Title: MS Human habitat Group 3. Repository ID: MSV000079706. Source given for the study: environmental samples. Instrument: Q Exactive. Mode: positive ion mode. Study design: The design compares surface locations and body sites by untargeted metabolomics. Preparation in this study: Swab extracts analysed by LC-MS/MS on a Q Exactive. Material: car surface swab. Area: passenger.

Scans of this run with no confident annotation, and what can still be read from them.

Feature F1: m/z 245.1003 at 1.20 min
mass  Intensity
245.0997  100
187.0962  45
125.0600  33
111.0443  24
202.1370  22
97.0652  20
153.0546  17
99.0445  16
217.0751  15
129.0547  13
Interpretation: Best ion formula, uncertain: C9H18NaO6+. Another ion of the same compound would help confirm this.

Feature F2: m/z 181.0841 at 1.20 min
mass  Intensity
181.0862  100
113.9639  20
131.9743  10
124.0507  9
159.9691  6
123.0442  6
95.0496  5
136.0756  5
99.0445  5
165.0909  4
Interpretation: By mass alone: 124.0507 C5H6N3O+, 123.0442 C7H7O2+, 99.0445 C5H7O2+.

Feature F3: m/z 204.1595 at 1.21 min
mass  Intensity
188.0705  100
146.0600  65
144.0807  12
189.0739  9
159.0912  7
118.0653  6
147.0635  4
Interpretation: Best ion formula, uncertain: C10H22NO3+. The call may need more than this one scan. Much of the strong signal is not assigned to this ion.
